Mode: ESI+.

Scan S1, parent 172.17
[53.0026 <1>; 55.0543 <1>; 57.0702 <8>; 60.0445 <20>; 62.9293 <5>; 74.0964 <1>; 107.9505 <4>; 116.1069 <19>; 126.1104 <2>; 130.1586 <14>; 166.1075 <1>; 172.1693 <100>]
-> Small ions: 130.1586 C8H20N+, 116.1069 C6H14NO+, 74.0964 C4H12N+, 60.0445 C2H6NO+, 57.0702 C4H9+. tR 3.7 min.

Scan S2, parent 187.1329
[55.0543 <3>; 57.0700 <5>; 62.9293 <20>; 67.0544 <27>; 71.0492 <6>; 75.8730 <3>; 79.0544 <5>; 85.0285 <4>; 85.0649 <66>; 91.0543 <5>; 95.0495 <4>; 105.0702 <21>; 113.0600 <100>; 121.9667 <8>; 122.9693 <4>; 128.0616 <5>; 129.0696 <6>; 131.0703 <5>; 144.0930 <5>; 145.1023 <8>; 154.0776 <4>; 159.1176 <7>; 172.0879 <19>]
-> Small ions: 113.0600 C6H9O2+, 85.0649 C5H9O+, 71.0492 C4H7O+, 67.0544 C5H7+, 57.0700 C4H9+. tR 3.7 min.

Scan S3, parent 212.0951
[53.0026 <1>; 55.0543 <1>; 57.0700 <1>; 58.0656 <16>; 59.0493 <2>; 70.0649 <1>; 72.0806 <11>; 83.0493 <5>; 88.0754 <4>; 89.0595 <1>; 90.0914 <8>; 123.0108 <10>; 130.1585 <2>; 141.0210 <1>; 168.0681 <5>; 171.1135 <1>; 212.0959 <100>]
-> Small ions: 90.0914 C4H12NO+, 88.0754 C4H10NO+, 72.0806 C4H10N+, 59.0493 C3H7O+, 58.0656 C3H8N+, 57.0700 C4H9+. tR 3.6 min.

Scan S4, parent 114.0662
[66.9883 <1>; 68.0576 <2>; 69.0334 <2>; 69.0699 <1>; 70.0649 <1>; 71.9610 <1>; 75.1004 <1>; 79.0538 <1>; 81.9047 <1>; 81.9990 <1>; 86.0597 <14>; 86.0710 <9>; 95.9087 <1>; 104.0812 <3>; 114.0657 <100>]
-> Small ions: 86.0710 C3H8N3+, 86.0597 C4H8NO+, 70.0649 C4H8N+, 69.0699 C5H9+, 69.0334 C4H5O+. tR 3.6 min.

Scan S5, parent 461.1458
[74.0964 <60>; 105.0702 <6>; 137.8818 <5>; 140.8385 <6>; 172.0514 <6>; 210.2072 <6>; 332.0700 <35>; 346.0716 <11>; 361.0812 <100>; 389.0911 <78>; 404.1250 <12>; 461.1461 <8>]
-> Small ions: 105.0702 C8H9+, 74.0964 C4H12N+. tR 3.7 min.

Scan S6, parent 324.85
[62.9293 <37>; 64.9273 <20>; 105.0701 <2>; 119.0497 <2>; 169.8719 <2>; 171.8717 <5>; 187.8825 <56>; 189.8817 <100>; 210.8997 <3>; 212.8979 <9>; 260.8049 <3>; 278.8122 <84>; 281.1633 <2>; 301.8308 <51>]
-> Reads as inorganic or metal-containing ion. tR 3.7 min.

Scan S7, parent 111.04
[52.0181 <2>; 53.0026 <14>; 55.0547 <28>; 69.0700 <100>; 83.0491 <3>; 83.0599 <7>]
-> No annotation. tR 3.7 min.

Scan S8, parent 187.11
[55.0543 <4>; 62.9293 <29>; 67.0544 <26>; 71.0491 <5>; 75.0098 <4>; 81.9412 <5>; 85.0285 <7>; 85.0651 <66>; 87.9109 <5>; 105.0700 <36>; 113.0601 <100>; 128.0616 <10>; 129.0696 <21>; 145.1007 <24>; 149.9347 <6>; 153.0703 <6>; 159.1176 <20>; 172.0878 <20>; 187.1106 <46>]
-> Small ions: 145.1007 C11H13+, 129.0696 C10H9+, 113.0601 C6H9O2+, 105.0700 C8H9+, 85.0651 C5H9O+, 71.0491 C4H7O+, 67.0544 C5H7+. tR 3.6 min.

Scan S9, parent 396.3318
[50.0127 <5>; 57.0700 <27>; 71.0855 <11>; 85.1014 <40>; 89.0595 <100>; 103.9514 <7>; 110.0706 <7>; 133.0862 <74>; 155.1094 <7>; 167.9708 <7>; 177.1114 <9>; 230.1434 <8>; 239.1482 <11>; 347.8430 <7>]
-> Small ions: 133.0862 C6H13O3+, 89.0595 C4H9O2+, 85.1014 C6H13+, 71.0855 C5H11+, 57.0700 C4H9+. Often a marker: 133.0862 (polyethylene glycol unit), 89.0595 (polyethylene glycol unit); isomers are possible. tR 3.7 min.

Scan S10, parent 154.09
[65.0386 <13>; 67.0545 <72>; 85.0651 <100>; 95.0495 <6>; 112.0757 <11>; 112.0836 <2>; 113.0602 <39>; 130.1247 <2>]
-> Unassigned. tR 3.6 min.

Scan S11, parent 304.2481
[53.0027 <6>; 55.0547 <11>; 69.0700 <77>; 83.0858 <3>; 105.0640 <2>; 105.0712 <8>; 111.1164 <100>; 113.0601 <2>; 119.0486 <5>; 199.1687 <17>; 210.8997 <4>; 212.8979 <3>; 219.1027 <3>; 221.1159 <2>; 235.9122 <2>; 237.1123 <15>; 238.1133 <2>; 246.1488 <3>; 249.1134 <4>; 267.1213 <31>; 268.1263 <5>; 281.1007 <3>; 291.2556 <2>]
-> Small ions: 111.1164 C8H15+, 69.0700 C5H9+, 55.0547 C4H7+. tR 3.7 min.

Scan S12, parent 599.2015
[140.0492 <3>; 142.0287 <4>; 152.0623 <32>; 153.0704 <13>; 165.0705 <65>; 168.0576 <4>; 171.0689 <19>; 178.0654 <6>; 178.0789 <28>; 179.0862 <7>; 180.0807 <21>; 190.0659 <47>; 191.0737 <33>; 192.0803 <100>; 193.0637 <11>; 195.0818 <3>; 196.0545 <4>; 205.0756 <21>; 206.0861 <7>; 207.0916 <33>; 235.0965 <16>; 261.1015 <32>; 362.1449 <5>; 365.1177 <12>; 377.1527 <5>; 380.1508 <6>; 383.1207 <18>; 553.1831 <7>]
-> Small ions: 165.0705 C13H9+, 153.0704 C12H9+. tR 3.7 min.

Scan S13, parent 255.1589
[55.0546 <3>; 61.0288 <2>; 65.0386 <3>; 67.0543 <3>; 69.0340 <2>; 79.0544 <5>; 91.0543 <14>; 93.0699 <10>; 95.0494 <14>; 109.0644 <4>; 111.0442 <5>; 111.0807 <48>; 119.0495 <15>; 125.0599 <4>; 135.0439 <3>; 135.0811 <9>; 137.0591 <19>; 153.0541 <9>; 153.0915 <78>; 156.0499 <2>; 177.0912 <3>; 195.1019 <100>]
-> Small ions: 153.0915 C9H13O2+, 111.0807 C7H11O+, 111.0442 C6H7O2+, 95.0494 C6H7O+, 93.0699 C7H9+, 91.0543 C7H7+. tR 3.7 min.

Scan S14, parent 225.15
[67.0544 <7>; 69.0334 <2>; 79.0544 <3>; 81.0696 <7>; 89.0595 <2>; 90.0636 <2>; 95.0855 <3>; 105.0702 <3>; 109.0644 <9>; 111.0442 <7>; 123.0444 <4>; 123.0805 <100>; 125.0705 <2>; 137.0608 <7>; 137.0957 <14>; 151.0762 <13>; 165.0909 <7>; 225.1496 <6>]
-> Small ions: 137.0957 C9H13O+, 123.0805 C8H11O+, 111.0442 C6H7O2+, 109.0644 C7H9O+, 81.0696 C6H9+, 67.0544 C5H7+. tR 3.7 min.

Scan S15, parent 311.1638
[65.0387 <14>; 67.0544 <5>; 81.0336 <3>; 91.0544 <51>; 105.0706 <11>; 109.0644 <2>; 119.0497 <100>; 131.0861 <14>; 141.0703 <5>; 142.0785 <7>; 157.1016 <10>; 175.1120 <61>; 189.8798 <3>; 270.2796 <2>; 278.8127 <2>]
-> Small ions: 157.1016 C12H13+, 141.0703 C11H9+, 131.0861 C10H11+, 91.0544 C7H7+, 65.0387 C5H5+. Often a marker: 91.0544 (benzyl or tropylium); isomers are possible. tR 3.7 min.

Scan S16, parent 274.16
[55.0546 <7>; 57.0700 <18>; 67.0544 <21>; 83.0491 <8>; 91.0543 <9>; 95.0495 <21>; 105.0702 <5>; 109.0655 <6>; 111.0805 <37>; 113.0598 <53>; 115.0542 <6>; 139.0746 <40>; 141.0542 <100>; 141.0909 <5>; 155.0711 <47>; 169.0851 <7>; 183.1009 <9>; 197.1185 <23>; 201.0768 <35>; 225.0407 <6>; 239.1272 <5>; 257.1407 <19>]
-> Small ions: 115.0542 C9H7+, 113.0598 C6H9O2+, 111.0805 C7H11O+, 95.0495 C6H7O+, 91.0543 C7H7+, 83.0491 C5H7O+, 67.0544 C5H7+, 57.0700 C4H9+, 55.0546 C4H7+. tR 3.7 min.

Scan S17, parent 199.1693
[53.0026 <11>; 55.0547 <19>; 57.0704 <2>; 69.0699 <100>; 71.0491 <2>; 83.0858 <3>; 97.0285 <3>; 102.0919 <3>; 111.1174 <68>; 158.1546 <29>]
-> Small ions: 111.1174 C8H15+, 69.0699 C5H9+, 55.0547 C4H7+. tR 3.7 min.

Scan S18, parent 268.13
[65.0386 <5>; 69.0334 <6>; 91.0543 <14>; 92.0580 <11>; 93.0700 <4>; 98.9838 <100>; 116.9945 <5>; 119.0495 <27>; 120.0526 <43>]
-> Small ions: 91.0543 C7H7+, 69.0334 C4H5O+, 65.0386 C5H5+. tR 3.7 min.

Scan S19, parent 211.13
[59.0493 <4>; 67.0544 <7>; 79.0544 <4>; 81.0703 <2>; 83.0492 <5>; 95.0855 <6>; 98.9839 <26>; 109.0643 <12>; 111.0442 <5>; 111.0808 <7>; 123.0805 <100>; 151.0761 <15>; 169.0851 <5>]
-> Not annotated. tR 3.7 min.

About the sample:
Organism or sample type: Homo sapiens
Acquired on: Q Exactive
Sample: extract: chloroform/methanol/water (1:3:1); method: pHILIC, Q Exactive, positive mode MS/MS; material: urine; clinical group: resistant hypertension patients; smoking: Smoker
Study: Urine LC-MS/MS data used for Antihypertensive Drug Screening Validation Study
